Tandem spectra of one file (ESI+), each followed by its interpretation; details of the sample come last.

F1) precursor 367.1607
70.0655 ... 4.60 [C4H8N+]
84.0809 ... 8.95 [C5H10N+]
86.0965 ... 6.41 [C5H12N+]
147.0916 ... 20.31 [C9H11N2+]
182.0812 ... 19.69 [C9H12NO3+]
281.1492 ... 100.00 [C14H21N2O4+ (C2H2N2O2 lost)]
282.1525 ... 18.75
324.1555 ... 4.87 [C15H22N3O5+ (HNCO lost)]
350.1346 ... 27.10 [C16H20N3O6+ (NH3 lost)]
351.1392 ... 4.95
-> Tentative composition C16H23N4O6+. A better scan would help confirm this. RT 1.8 min.

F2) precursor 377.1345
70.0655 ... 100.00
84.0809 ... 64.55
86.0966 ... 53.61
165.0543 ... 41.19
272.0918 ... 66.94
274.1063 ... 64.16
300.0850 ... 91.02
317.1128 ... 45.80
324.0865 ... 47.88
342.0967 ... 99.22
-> Losses from the precursor: H2O + NH3 to 342.0967, C2H4O2 to 317.1128. Ranked ion formulas (unconfirmed): C18H21N2O7+ 0.64. Top candidate: [M+H]+ of C18H20N2O7. Under C18H21N2O7+: fragment formulas: 342.0967 C18H16NO6+, 324.0865 C18H14NO5+, 317.1128 C16H17N2O5+, 300.0850 C16H14NO5+, 274.1063 C15H16NO4+, 272.0918 C15H14NO4+, 165.0543 C9H9O3+, 86.0966 C5H12N+, 84.0809 C5H10N+, 70.0655 C4H8N+. RT 1.7 min.

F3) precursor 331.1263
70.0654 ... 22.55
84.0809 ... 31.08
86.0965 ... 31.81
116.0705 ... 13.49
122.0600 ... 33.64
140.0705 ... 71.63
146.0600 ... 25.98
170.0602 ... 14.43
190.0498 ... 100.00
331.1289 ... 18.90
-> Fragments with one fitting formula: 116.0705 C5H10NO2+, 86.0965 C5H12N+, 84.0809 C5H10N+, 70.0654 C4H8N+. Often a marker: 86.0965 (leucine or isoleucine immonium), 84.0809 (lysine or pipecolate immonium), 70.0654 (proline immonium); isomers are possible. Ranked ion formulas (unconfirmed): C12H19N4O7+ 0.09. RT 1.8 min.

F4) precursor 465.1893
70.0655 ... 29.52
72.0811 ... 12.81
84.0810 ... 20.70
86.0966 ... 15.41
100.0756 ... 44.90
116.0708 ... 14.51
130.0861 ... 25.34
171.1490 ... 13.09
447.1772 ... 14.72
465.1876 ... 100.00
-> Losses from the precursor: H2O to 447.1772. Ranked ion formulas (unconfirmed): C21H30N4O6P+ 0.52; C22H30ClN4O5+ 0.08. Top candidate: [M+H]+ of C21H29N4O6P. Under C21H30N4O6P+: fragment formulas: 447.1772 C21H28N4O5P+, 171.1490 C9H19N2O+, 130.0861 C6H12NO2+, 116.0708 C5H10NO2+, 100.0756 C5H10NO+, 86.0966 C5H12N+, 84.0810 C5H10N+, 72.0811 C4H10N+, 70.0655 C4H8N+. RT 1.6 min.

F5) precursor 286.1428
70.0654 ... 17.31 [C4H8N+]
84.0809 ... 23.45 [C5H10N+]
86.0964 ... 14.54 [C5H12N+]
101.0597 ... 11.93 [C5H9O2+]
116.0705 ... 11.44 [C5H10NO2+]
122.0601 ... 10.22 [C7H8NO+]
140.0707 ... 26.05 [C7H10NO2+]
148.0758 ... 19.62 [C9H10NO+]
186.0914 ... 44.87 [C12H12NO+]
286.1433 ... 100.00 [precursor]
-> Ion formula C17H20NO3+; adduct and structure open. A better scan would help confirm this. RT 1.8 min.

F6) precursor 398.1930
70.0655 ... 16.33 [C4H8N+]
84.0808 ... 10.95 [C5H10N+]
86.0965 ... 13.49 [C5H12N+]
110.0712 ... 8.28 [C5H8N3+]
116.0707 ... 6.76 [C5H10NO2+]
316.1653 ... 13.76 [C17H22N3O3+ (CH6O4 lost)]
334.1756 ... 15.38 [C17H24N3O4+ (CH2O2 + H2O lost)]
352.1867 ... 60.35 [C17H26N3O5+ (CH2O2 lost)]
353.1909 ... 15.67
398.1918 ... 100.00 [precursor]
-> Tentative composition C18H28N3O7+. RT 1.8 min.

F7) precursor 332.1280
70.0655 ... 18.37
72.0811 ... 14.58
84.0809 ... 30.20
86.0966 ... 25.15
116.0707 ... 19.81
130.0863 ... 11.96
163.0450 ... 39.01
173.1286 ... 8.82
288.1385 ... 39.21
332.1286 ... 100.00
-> Losses from the precursor: CO2 to 288.1385. Fragments with one fitting formula: 116.0707 C5H10NO2+, 86.0966 C5H12N+, 84.0809 C5H10N+, 72.0811 C4H10N+, 70.0655 C4H8N+. Often a marker: 86.0966 (leucine or isoleucine immonium), 84.0809 (lysine or pipecolate immonium), 70.0655 (proline immonium); isomers are possible. RT 1.7 min.

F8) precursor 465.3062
70.0654 ... 18.15 [C4H8N+]
72.0811 ... 7.48 [C4H10N+]
84.0809 ... 7.70 [C5H10N+]
100.0757 ... 100.00 [C5H10NO+]
116.0706 ... 8.17 [C5H10NO2+]
129.1021 ... 6.63 [C6H13N2O+]
130.0863 ... 39.14 [C6H12NO2+]
171.1492 ... 33.89 [C9H19N2O+]
201.1597 ... 14.32 [C10H21N2O2+]
465.3072 ... 94.73 [precursor]
-> Ion C24H41N4O5+, likely [M+H]+ of C24H40N4O5; structure open. RT 1.7 min.
Structure candidates for C24H40N4O5 [M+H]+, most likely first: CC(=O)NCCCNCCCCN(CCCNC(=O)C(C)O)C(=O)CCc1ccc(O)cc1 (in silico) (0.11); none of these (0.89)

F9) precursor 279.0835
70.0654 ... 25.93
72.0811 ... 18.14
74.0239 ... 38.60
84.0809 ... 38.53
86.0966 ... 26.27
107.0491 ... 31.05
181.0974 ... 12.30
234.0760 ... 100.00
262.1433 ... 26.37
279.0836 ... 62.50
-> Fragments with one fitting formula: 86.0966 C5H12N+, 84.0809 C5H10N+, 74.0239 C2H4NO2+, 72.0811 C4H10N+, 70.0654 C4H8N+. Often a marker: 86.0966 (leucine or isoleucine immonium), 84.0809 (lysine or pipecolate immonium), 70.0654 (proline immonium); isomers are possible. RT 1.8 min.

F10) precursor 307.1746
70.0655 ... 100.00 [C4H8N+]
71.0688 ... 4.64
72.0811 ... 5.99 [C4H10N+]
84.0809 ... 32.86 [C5H10N+]
86.0965 ... 17.81 [C5H12N+]
112.0869 ... 51.66 [C5H10N3+]
116.0707 ... 6.19 [C5H10NO2+]
179.0812 ... 6.71 [C9H11N2O2+]
262.1548 ... 15.48 [C14H20N3O2+ (CH3NO lost)]
307.1741 ... 24.50 [precursor]
-> Tentative composition C15H23N4O3+. RT 1.7 min.

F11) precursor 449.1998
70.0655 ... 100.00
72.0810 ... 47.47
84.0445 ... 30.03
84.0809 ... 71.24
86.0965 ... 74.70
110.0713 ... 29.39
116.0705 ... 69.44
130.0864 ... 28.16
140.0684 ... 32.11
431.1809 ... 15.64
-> Fragments with one fitting formula: 116.0705 C5H10NO2+, 86.0965 C5H12N+, 84.0809 C5H10N+, 84.0445 C4H6NO+, 72.0810 C4H10N+, 70.0655 C4H8N+. Often a marker: 86.0965 (leucine or isoleucine immonium), 84.0809 (lysine or pipecolate immonium), 84.0445 (glutamate or glutamine fragment); isomers are possible. RT 1.6 min.

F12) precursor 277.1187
70.0654 ... 29.17 [C4H8N+]
84.0809 ... 43.38 [C5H10N+]
86.0966 ... 23.97 [C5H12N+]
144.0806 ... 30.79 [C10H10N+]
156.0809 ... 23.35 [C11H10N+]
186.0912 ... 100.00 [C12H12NO+ (C2H5NO3 lost)]
188.0705 ... 35.01 [C11H10NO2+ (C3H7NO2 lost)]
230.0812 ... 41.53 [C13H12NO3+ (CH5NO lost)]
247.1078 ... 22.36 [C13H15N2O3+ (CH2O lost)]
277.1202 ... 50.05 [precursor]
-> Ion C14H17N2O4+, likely [M+H]+ of C14H16N2O4; structure open. RT 1.6 min.

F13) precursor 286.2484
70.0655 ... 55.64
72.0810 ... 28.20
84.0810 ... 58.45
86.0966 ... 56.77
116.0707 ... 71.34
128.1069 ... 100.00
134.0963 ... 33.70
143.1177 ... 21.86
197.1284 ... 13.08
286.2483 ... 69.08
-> Fragments with one fitting formula: 116.0707 C5H10NO2+, 86.0966 C5H12N+, 84.0810 C5H10N+, 72.0810 C4H10N+, 70.0655 C4H8N+. Often a marker: 86.0966 (leucine or isoleucine immonium), 84.0810 (lysine or pipecolate immonium), 70.0655 (proline immonium); isomers are possible. Ranked ion formulas (unconfirmed): C15H32N3O2+ 0.19. RT 1.7 min.

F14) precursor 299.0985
70.0654 ... 63.43 [C4H8N+]
72.0811 ... 34.84 [C4H10N+]
84.0809 ... 85.25 [C5H10N+]
86.0966 ... 67.77 [C5H12N+]
89.0598 ... 39.55
116.0706 ... 80.42 [C5H10NO2+]
122.0713 ... 39.18
271.1033 ... 31.15
283.0741 ... 24.88
299.0996 ... 100.00 [precursor]
-> Tentative composition C14H16N2NaO4+. This ion alone may not settle the call. RT 1.6 min.

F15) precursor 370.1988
70.0654 ... 36.99 [C4H8N+]
72.0811 ... 22.62 [C4H10N+]
84.0809 ... 31.76 [C5H10N+]
86.0965 ... 30.88 [C5H12N+]
110.0711 ... 27.73 [C5H8N3+]
116.0707 ... 17.79 [C5H10NO2+]
215.1383 ... 15.36 [C10H19N2O3+]
324.1920 ... 45.53 [C16H26N3O4+ (CH2O2 lost)]
325.1924 ... 11.76
370.1970 ... 100.00 [precursor]
-> Ion C17H28N3O6+, likely [M+H]+ of C17H27N3O6; structure open. A better scan would help confirm this. RT 1.7 min.
Structure candidates for C17H27N3O6 [M+H]+, most likely first: O=C(O)CCCCCCCCC(O)C(=O)NC(Cc1cnc[nH]1)C(=O)O (in silico) (0.06); O=C(O)CCCCCCCC(O)CC(=O)NC(Cc1cnc[nH]1)C(=O)O (in silico) (0.04); none of these (0.90)

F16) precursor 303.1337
72.0811 ... 27.93 [C4H10N+]
84.0809 ... 18.58 [C5H10N+]
86.0965 ... 25.93 [C5H12N+]
106.0651 ... 37.23 [C7H8N+]
143.1180 ... 36.60
195.0916 ... 73.19 [C13H11N2+]
258.1328 ... 16.39
285.1227 ... 100.00 [C16H17N2O3+ (H2O lost)]
286.1266 ... 22.96
303.1335 ... 79.35 [precursor]
-> [M+H]+ of C16H18N2O4; best candidate, uncertain: Aspergillspin B, OCC(O)C(O)CC(O)c1nccc2c1[nH]c1ccccc12. RT 1.8 min.
Structure candidates for C16H18N2O4 [M+H]+, most likely first: Aspergillspin B, OCC(O)C(O)CC(O)c1nccc2c1[nH]c1ccccc12 (0.50); none of these (0.50)

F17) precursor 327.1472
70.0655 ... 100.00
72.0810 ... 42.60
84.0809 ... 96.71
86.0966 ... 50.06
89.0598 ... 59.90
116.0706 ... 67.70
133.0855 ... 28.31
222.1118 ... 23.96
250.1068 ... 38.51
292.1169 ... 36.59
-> Fragments with one fitting formula: 116.0706 C5H10NO2+, 89.0598 C4H9O2+, 86.0966 C5H12N+, 84.0809 C5H10N+, 72.0810 C4H10N+, 70.0655 C4H8N+. Often a marker: 89.0598 (polyethylene glycol unit), 86.0966 (leucine or isoleucine immonium), 84.0809 (lysine or pipecolate immonium); isomers are possible. RT 1.8 min.

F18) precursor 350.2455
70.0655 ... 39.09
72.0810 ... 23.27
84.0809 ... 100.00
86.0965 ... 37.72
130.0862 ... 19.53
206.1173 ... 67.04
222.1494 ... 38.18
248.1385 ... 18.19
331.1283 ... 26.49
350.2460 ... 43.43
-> Fragments with one fitting formula: 86.0965 C5H12N+, 84.0809 C5H10N+, 72.0810 C4H10N+, 70.0655 C4H8N+. Often a marker: 86.0965 (leucine or isoleucine immonium), 84.0809 (lysine or pipecolate immonium), 70.0655 (proline immonium); isomers are possible. RT 1.8 min.

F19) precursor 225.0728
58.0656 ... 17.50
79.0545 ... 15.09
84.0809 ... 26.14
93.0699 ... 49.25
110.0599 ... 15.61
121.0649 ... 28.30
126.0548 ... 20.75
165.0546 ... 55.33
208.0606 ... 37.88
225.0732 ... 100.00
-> Fragments with one fitting formula: 93.0699 C7H9+, 79.0545 C6H7+. RT 1.6 min.

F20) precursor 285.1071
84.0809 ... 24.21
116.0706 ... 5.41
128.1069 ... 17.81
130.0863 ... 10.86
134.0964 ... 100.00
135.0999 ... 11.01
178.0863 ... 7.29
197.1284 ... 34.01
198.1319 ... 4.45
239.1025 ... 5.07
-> Ranked ion formulas (unconfirmed): C12H17N2O6+ 0.80. Top candidate: [M+H]+ of C12H16N2O6. Under C12H17N2O6+: peaks explained: 239.1025 C11H15N2O4+, 197.1284 C10H17N2O2+, 178.0863 C10H12NO2+, 134.0964 C9H12N+, 130.0863 C6H12NO2+, 128.1069 C7H14NO+, 116.0706 C5H10NO2+, 84.0809 C5H10N+. RT 1.6 min.

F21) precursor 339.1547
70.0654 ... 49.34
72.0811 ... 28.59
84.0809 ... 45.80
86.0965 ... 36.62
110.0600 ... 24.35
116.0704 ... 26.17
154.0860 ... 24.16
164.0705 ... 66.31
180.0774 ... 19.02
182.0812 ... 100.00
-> Fragments with one fitting formula: 116.0704 C5H10NO2+, 86.0965 C5H12N+, 84.0809 C5H10N+, 72.0811 C4H10N+, 70.0654 C4H8N+. Often a marker: 86.0965 (leucine or isoleucine immonium), 84.0809 (lysine or pipecolate immonium), 70.0654 (proline immonium); isomers are possible. Ranked ion formulas (unconfirmed): C16H23N2O6+ 0.35. RT 1.6 min.

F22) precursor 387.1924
60.0812 ... 26.10 [C3H10N+]
70.0654 ... 93.60 [C4H8N+]
72.0810 ... 79.49 [C4H10N+]
84.0445 ... 26.27 [C4H6NO+]
84.0809 ... 90.14 [C5H10N+]
86.0965 ... 100.00 [C5H12N+]
114.0662 ... 97.22
116.0704 ... 70.51 [C5H10NO2+]
136.0760 ... 26.20 [C8H10NO+]
387.1953 ... 23.77 [precursor]
-> Ion C21H27N2O5+, likely [M]+ of C21H27N2O5; structure open. RT 1.8 min.
Structure candidates for C21H27N2O5 [M]+, most likely first: C[N+](C)(C)C(Cc1ccc(O)cc1)C(=O)NC(Cc1ccc(O)cc1)C(=O)O (in silico) (0.22); none of these (0.78)

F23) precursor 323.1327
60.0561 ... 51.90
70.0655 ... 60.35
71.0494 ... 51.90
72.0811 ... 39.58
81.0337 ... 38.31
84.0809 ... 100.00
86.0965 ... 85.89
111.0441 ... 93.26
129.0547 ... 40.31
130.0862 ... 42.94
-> Fragments with one fitting formula: 86.0965 C5H12N+, 84.0809 C5H10N+, 72.0811 C4H10N+, 71.0494 C4H7O+, 70.0655 C4H8N+. Often a marker: 86.0965 (leucine or isoleucine immonium), 84.0809 (lysine or pipecolate immonium), 70.0655 (proline immonium); isomers are possible. RT 1.8 min.

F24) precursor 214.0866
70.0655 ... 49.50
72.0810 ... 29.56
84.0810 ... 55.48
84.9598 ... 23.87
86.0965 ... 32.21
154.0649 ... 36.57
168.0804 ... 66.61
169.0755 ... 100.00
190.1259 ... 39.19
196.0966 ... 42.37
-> Tentative composition C13H12NO2+. This ion alone may not settle the call. RT 1.7 min.

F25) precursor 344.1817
70.0655 ... 100.00 [C4H8N+]
72.0811 ... 19.35 [C4H10N+]
84.0808 ... 29.17 [C5H10N+]
86.0965 ... 36.89 [C5H12N+]
89.0596 ... 14.79 [C4H9O2+]
116.0707 ... 21.00 [C5H10NO2+]
185.0921 ... 76.46 [C8H13N2O3+]
186.1235 ... 11.47 [C8H16N3O2+]
213.0870 ... 17.59 [C9H13N2O4+]
229.1546 ... 16.94 [C11H21N2O3+]
-> Tentatively Asp-Pro-Ile, CCC(C)C(NC(=O)C1CCCN1C(=O)C(N)CC(=O)O)C(=O)O or a related isomer (C15H25N3O6, [M+H]+). RT 1.7 min.
Structure candidates for C15H25N3O6 [M+H]+, most likely first: Asp-Pro-Ile, CCC(C)C(NC(=O)C1CCCN1C(=O)C(N)CC(=O)O)C(=O)O (0.25); Asp-Pro-Leu, CC(C)CC(NC(=O)C1CCCN1C(=O)C(N)CC(=O)O)C(=O)O (0.05); Asp-Ile-Pro, CCC(C)C(NC(=O)C(N)CC(=O)O)C(=O)N1CCCC1C(=O)O (0.04); Pro-Asp-Ile, CCC(C)C(NC(=O)C(CC(=O)O)NC(=O)C1CCCN1)C(=O)O (0.03); none of these (0.63)

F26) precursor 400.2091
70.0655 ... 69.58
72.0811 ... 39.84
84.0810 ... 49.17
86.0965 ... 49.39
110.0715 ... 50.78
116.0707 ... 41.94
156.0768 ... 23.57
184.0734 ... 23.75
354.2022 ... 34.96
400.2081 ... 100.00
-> Fragments with one fitting formula: 116.0707 C5H10NO2+, 86.0965 C5H12N+, 84.0810 C5H10N+, 72.0811 C4H10N+, 70.0655 C4H8N+. Often a marker: 84.0810 (lysine or pipecolate immonium), 70.0655 (proline immonium); isomers are possible. Ranked ion formulas (unconfirmed): C18H30N3O7+ 0.23. RT 1.7 min.

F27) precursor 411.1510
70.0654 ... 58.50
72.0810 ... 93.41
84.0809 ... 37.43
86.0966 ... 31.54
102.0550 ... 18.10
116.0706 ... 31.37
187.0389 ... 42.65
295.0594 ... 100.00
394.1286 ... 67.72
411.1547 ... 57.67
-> Fragments with one fitting formula: 116.0706 C5H10NO2+, 102.0550 C4H8NO2+, 86.0966 C5H12N+, 84.0809 C5H10N+, 72.0810 C4H10N+, 70.0654 C4H8N+. Often a marker: 86.0966 (leucine or isoleucine immonium), 84.0809 (lysine or pipecolate immonium), 70.0654 (proline immonium); isomers are possible. RT 1.8 min.

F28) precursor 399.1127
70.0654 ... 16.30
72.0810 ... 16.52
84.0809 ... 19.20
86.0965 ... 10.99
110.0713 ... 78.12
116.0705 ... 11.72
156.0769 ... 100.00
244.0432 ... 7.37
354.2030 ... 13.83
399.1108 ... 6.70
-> Fragments with one fitting formula: 116.0705 C5H10NO2+, 86.0965 C5H12N+, 84.0809 C5H10N+, 72.0810 C4H10N+, 70.0654 C4H8N+. Often a marker: 84.0809 (lysine or pipecolate immonium), 70.0654 (proline immonium); isomers are possible. RT 1.7 min.

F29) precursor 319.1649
70.0654 ... 11.16 [C4H8N+]
72.0810 ... 9.18 [C4H10N+]
84.0809 ... 12.12 [C5H10N+]
86.0966 ... 14.47 [C5H12N+]
116.0706 ... 6.06 [C5H10NO2+]
120.0809 ... 6.79 [C8H10N+]
159.1131 ... 6.74 [C7H15N2O2+]
173.1285 ... 11.57 [C8H17N2O2+]
219.1131 ... 21.41 [C12H15N2O2+]
319.1653 ... 100.00 [precursor]
-> Ion C17H23N2O4+, likely [M+H]+ of C17H22N2O4; structure open. A better scan would help confirm this. RT 1.8 min.

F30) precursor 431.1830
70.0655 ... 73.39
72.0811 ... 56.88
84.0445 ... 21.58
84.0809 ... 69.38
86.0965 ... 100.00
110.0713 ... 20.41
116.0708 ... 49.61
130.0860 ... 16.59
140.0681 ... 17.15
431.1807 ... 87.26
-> Fragments with one fitting formula: 116.0708 C5H10NO2+, 86.0965 C5H12N+, 84.0809 C5H10N+, 84.0445 C4H6NO+, 72.0811 C4H10N+, 70.0655 C4H8N+. Often a marker: 84.0809 (lysine or pipecolate immonium), 84.0445 (glutamate or glutamine fragment), 70.0655 (proline immonium); isomers are possible. RT 1.8 min.

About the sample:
Organism or sample type: Mus musculus
Mass spectrometer: Q Exactive
Study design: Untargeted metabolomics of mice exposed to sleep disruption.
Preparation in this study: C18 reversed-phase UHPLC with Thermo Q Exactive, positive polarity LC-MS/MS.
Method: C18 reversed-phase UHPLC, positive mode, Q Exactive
Treatment: sleep disruption (group not specified)
Strain: C57BL/6N
Title: ONR MouseStudy
MassIVE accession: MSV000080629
